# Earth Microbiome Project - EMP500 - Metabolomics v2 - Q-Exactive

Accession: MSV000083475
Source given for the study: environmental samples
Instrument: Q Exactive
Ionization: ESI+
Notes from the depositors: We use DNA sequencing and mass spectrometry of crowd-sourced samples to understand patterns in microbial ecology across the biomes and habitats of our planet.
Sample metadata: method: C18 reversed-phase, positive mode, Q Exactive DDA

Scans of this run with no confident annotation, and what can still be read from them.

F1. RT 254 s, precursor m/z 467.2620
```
251.125 | 100 (C12H20NaO4+)
467.265 | 39 (C23H40NaO8+ (precursor))
265.141 | 17 (C13H22NaO4+)
293.135 | 14 (C14H22NaO5+)
351.176 | 10
309.167 | 9 (C15H26NaO5+)
167.068 | 9 (C7H12NaO3+)
123.042 | 8 (C5H8NaO2+)
59.049 | 7 (C3H7O+)
153.091 | 6 (C9H13O2+)
291.156 | 6 (C15H24NaO4+)
125.096 | 5 (C8H13O+)
233.114 | 5 (C12H18NaO3+)
81.070 | 4 (C6H9+)
60.056 | 4
449.250 | 4
149.096 | 4
83.049 | 4
107.086 | 4
129.959 | 4
95.049 | 3
55.055 | 3
```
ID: Tentative composition C23H40NaO8+.

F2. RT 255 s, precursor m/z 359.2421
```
97.101 | 100 (C7H13+)
125.096 | 88 (C8H13O+)
55.055 | 62 (C4H7+)
107.086 | 44 (C8H11+)
79.054 | 43 (C6H7+)
83.086 | 42 (C6H11+)
359.243 | 29 (C19H35O6+ (precursor))
81.070 | 22 (C6H9+)
143.107 | 18 (C8H15O2+)
67.055 | 16 (C5H7+)
199.133 | 12 (C11H19O3+)
69.070 | 11 (C5H9+)
57.034 | 10 (C3H5O+)
83.049 | 8 (C5H7O+)
217.144 | 8 (C11H21O4+)
69.034 | 7 (C4H5O+)
161.060 | 5 (C10H9O2+)
95.086 | 4 (C7H11+)
93.070 | 4
60.056 | 4
123.080 | 3
309.112 | 3
```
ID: Tentative composition C19H35O6+. Another ion of the same compound would help confirm this.

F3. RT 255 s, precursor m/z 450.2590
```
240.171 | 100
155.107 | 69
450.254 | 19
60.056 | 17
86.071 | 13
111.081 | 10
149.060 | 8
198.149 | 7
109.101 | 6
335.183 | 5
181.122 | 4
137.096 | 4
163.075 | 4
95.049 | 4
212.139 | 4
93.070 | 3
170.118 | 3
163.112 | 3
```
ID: Tentative formulas, best first: C23H36N3O6+, score 0.19. Small ions: 155.107 C9H15O2+, 111.081 C7H11O+, 109.101 C8H13+, 86.071 C3H8N3+.

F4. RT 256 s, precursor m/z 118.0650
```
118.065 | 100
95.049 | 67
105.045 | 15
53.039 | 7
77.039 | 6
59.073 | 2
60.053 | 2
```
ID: Tentative composition C8H8N+.

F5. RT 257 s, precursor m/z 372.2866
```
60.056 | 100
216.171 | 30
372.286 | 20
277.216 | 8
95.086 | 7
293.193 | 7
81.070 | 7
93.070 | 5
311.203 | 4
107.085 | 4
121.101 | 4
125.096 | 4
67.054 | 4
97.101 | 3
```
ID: Tentative formulas, best first: C19H38N3O4+, score 0.55. Top candidate: [M+H]+ of C19H37N3O4. Assuming C19H38N3O4+: main product ions: 277.216 C18H29O2+, 216.171 C10H22N3O2+, 95.086 C7H11+, 93.070 C7H9+, 81.070 C6H9+.

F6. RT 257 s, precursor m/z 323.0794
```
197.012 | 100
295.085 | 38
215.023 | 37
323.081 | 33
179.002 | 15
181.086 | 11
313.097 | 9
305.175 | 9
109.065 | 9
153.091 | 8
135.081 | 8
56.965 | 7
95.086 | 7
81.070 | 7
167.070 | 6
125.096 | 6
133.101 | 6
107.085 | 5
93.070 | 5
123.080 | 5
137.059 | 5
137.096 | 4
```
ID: Likely metal adduct ion. A better scan would help confirm this.

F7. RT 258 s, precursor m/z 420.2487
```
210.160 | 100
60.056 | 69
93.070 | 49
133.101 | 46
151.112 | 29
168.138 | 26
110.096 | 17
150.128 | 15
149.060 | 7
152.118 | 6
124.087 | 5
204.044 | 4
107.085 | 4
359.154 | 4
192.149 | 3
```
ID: Tentative formulas, best first: C22H34N3O5+, score 0.60. Top candidate: [M+H]+ of C22H33N3O5. Assuming C22H34N3O5+: main product ions: 210.160 C11H20N3O+, 168.138 C10H18NO+, 152.118 C8H14N3+, 151.112 C10H15O+, 150.128 C10H16N+, 149.060 C9H9O2+, 133.101 C10H13+, 124.087 C6H10N3+, 110.096 C7H12N+, 93.070 C7H9+.

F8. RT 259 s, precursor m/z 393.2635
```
393.264 | 100 (C23H37O5+ (precursor))
125.096 | 49 (C8H13O+)
375.214 | 43
163.112 | 31 (C11H15O+)
123.080 | 29 (C8H11O+)
121.101 | 28 (C9H13+)
93.070 | 25 (C7H9+)
71.049 | 24 (C4H7O+)
165.091 | 24 (C10H13O2+)
95.085 | 24 (C7H11+)
99.044 | 23 (C5H7O2+)
127.112 | 23 (C8H15O+)
109.065 | 22 (C7H9O+)
107.085 | 21 (C8H11+)
81.070 | 20 (C6H9+)
85.065 | 19 (C5H9O+)
155.106 | 19 (C9H15O2+)
95.049 | 19 (C6H7O+)
109.101 | 17 (C8H13+)
233.114 | 17
139.075 | 15 (C8H11O2+)
133.101 | 15 (C10H13+)
```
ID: Ion C23H37O5+, likely [M+H]+ of C23H36O5; structure open.
